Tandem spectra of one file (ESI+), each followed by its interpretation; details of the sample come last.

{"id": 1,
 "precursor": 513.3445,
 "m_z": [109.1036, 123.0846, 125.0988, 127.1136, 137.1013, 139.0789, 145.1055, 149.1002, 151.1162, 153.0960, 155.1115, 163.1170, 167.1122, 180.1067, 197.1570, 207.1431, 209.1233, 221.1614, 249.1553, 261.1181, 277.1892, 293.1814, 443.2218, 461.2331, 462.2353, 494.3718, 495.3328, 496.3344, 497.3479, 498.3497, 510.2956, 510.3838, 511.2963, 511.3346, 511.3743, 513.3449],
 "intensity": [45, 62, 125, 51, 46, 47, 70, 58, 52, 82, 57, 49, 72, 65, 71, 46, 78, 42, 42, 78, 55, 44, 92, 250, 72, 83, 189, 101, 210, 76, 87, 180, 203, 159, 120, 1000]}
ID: Mass differences fit H2O to 495.3328. By mass alone: 127.1136 C8H15O+. RT = 5.3 min

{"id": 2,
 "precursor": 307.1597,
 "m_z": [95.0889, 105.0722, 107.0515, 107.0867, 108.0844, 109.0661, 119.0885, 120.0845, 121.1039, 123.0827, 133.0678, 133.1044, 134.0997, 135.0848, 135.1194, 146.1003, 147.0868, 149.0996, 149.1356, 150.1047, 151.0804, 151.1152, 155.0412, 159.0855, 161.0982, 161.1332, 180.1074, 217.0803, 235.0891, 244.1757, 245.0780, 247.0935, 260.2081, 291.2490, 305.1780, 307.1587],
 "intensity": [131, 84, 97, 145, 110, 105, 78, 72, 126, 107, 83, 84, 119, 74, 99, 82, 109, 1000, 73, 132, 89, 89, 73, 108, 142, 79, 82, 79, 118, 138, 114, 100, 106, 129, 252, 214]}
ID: By mass alone: 107.0867 C8H11+. RT = 5.0 min

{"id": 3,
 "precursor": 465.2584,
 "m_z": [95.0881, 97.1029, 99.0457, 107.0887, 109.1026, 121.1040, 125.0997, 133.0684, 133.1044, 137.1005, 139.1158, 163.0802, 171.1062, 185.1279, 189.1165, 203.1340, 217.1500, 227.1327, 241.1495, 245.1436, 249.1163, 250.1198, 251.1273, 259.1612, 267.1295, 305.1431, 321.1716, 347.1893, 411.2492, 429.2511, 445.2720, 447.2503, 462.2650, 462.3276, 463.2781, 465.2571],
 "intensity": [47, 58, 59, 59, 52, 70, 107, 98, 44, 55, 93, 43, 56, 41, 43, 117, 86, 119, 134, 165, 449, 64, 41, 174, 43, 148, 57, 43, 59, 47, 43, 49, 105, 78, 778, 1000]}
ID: By mass alone: 109.1026 C8H13+, 97.1029 C7H13+. RT = 5.0 min

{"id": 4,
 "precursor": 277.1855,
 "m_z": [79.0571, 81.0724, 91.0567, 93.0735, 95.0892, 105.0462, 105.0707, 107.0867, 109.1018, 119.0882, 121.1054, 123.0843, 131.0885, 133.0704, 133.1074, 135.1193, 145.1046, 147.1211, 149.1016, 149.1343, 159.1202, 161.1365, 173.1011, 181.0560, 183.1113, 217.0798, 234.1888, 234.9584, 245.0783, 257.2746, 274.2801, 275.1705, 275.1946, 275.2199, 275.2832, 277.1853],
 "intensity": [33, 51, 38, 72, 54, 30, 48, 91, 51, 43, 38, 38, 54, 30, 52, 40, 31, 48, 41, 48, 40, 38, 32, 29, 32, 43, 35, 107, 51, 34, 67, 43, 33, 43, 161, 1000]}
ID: No annotation. RT = 5.3 min

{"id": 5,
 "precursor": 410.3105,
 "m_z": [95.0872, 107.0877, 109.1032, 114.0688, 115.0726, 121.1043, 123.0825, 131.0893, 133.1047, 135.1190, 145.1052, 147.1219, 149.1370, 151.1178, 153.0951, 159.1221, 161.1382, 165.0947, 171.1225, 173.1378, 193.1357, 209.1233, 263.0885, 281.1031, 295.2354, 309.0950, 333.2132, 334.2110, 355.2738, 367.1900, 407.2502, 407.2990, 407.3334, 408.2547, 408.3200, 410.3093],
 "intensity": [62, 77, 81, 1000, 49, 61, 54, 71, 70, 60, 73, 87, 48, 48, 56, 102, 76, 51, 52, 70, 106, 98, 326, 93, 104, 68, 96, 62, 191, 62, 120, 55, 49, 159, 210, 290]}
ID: By mass alone: 135.1190 C10H15+, 123.0825 C8H11O+, 109.1032 C8H13+, 107.0877 C8H11+, 95.0872 C7H11+. RT = 5.1 min

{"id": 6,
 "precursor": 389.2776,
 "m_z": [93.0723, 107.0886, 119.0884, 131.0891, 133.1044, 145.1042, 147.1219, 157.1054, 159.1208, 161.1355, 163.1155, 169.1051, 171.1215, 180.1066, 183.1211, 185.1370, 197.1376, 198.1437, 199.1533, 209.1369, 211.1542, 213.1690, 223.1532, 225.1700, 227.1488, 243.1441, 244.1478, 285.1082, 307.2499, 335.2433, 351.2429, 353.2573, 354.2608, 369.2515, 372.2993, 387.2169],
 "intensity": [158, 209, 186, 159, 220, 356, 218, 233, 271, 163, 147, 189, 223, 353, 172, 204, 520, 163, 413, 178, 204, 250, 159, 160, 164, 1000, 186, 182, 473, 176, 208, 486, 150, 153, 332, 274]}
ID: Mass differences fit 2 H2O to 353.2573, 3 H2O to 335.2433. RT = 4.9 min

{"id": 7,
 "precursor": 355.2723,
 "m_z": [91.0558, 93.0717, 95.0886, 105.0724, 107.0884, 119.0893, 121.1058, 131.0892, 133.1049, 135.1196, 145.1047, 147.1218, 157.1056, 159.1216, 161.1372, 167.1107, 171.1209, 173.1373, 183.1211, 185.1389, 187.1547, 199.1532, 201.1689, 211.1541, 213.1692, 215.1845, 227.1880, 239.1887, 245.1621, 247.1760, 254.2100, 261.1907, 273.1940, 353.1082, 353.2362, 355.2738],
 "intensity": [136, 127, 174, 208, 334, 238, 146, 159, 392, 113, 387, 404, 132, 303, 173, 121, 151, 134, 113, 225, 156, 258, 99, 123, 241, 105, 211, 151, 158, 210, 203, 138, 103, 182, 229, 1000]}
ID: By mass alone: 93.0717 C7H9+. RT = 5.2 min

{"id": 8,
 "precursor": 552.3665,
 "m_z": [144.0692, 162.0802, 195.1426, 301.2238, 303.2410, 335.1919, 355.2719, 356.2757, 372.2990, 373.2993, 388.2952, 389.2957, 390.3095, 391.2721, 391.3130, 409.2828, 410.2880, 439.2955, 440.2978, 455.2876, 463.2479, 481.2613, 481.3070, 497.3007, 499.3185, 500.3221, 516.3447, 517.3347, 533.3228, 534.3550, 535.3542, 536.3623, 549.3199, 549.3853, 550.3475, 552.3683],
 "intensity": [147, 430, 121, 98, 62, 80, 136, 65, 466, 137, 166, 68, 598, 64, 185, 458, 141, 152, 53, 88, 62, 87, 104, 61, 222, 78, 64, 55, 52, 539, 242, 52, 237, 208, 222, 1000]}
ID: Mass differences fit H2O to 534.3550, 2 H2O to 516.3447, C6H10O5 to 390.3095, C6H12O6 to 372.2990. Formula candidates: C29H50N3O7+ 0.27. RT = 4.9 min

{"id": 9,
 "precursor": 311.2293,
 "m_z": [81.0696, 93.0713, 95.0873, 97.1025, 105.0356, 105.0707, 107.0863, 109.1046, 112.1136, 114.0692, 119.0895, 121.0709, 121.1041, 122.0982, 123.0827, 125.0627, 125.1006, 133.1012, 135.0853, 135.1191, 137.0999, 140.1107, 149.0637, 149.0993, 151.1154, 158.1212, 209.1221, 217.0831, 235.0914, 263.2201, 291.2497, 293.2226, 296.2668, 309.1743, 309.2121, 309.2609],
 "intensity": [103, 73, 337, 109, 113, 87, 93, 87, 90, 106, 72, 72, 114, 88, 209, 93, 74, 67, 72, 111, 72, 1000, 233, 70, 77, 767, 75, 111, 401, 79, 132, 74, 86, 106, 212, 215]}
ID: By mass alone: 122.0982 C8H12N+, 112.1136 C7H14N+, 107.0863 C8H11+, 97.1025 C7H13+, 95.0873 C7H11+, 93.0713 C7H9+. RT = 5.0 min

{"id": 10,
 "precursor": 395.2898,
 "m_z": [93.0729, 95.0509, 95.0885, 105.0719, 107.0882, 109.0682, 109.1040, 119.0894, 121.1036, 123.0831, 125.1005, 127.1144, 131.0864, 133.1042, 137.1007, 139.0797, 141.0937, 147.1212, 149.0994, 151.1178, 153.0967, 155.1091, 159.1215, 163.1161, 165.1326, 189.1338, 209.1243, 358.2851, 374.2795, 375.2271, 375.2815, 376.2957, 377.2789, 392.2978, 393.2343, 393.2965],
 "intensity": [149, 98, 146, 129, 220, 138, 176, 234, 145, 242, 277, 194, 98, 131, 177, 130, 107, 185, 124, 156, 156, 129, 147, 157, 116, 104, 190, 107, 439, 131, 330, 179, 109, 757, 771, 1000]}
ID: Mass differences fit H2O to 377.2789, HF to 375.2815. RT = 5.1 min

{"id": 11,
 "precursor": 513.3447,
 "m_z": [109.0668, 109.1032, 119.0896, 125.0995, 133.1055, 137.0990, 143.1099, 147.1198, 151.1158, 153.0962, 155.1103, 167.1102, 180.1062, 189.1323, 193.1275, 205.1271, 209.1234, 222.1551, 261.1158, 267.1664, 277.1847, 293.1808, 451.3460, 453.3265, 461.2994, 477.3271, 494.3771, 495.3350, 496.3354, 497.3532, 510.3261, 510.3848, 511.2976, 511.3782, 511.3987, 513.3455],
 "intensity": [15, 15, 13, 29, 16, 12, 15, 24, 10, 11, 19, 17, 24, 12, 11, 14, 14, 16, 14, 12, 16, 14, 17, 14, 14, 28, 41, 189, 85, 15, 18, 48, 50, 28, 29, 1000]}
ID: Mass differences fit H2O to 495.3350, 2 H2O to 477.3271. By mass alone: 109.1032 C8H13+, 109.0668 C7H9O+. RT = 5.2 min

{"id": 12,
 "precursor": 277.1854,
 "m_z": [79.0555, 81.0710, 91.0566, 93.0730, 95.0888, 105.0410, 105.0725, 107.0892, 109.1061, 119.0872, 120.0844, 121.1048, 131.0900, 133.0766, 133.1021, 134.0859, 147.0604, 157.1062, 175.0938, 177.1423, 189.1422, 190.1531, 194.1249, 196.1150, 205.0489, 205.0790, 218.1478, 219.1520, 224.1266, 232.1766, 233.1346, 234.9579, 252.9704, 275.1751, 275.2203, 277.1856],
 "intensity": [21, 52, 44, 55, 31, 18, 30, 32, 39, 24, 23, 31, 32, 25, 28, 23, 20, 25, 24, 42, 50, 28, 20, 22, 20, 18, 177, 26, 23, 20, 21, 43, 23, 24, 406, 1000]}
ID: Unassigned. RT = 5.3 min

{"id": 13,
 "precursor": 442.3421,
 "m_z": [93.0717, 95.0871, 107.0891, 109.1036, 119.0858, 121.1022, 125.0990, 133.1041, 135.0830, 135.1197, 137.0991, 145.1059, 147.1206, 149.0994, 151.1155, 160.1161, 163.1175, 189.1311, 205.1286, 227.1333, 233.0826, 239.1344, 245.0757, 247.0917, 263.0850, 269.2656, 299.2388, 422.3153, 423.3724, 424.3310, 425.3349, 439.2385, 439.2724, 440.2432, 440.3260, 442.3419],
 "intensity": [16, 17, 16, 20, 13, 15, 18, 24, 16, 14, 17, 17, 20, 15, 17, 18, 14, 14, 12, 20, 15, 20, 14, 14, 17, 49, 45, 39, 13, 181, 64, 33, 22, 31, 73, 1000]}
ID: Mass differences fit H2O to 424.3310. By mass alone: 121.1022 C9H13+, 95.0871 C7H11+, 93.0717 C7H9+. RT = 5.0 min

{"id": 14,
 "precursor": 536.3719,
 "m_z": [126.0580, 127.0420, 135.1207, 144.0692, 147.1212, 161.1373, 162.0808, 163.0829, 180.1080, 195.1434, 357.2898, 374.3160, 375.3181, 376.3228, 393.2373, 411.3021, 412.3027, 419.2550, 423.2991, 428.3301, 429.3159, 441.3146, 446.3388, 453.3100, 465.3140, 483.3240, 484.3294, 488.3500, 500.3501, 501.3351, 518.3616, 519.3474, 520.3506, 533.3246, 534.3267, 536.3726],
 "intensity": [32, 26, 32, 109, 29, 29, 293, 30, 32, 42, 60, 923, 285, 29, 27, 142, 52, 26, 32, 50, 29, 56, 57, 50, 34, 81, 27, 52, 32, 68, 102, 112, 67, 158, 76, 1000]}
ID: Mass differences fit NH3 to 519.3474, H2O to 518.3616, C6H10O5 to 374.3160. Formula candidates: C27H55NO7P+ 0.58; C29H50N3O6+ 0.42. Top candidate: [M+H]+ of C27H54NO7P. If C27H55NO7P+: fragment formulas: 519.3474 C27H52O7P+, 518.3616 C27H53NO6P+, 501.3351 C27H50O6P+, 488.3500 C26H51NO5P+, 483.3240 C27H48O5P+, 446.3388 C24H49NO4P+, 441.3146 C25H46O4P+, 428.3301 C24H47NO3P+, 411.3021 C24H44O3P+. RT = 5.3 min

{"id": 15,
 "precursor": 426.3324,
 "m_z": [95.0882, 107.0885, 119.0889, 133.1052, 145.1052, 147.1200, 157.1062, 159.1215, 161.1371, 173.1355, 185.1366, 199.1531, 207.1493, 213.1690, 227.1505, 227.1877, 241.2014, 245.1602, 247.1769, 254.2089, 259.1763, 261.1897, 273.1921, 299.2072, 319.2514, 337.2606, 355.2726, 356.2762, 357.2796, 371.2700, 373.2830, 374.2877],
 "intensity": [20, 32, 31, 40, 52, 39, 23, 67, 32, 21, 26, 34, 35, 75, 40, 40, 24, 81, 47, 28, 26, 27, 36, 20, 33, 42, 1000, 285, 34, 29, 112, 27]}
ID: Formula candidates: C23H44N3O4+ 0.14. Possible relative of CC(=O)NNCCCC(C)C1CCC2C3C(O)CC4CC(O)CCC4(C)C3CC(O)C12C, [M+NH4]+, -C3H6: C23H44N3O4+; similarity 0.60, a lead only. RT = 5.2 min

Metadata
Source: Homo sapiens
Instrument: impact
Study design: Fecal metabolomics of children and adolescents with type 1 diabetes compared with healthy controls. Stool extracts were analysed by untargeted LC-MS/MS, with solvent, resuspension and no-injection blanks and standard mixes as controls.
Extract: methanol-water (1:1)
Method: C18 reverse phase, positive ESI, Bruker Maxis Impact
Clinical group: type 1 diabetes
Material: feces
Title: SEED Grants - - Fecal
Tags: GNPS, SEED Grants, Metabolomics, Fecal
Accession: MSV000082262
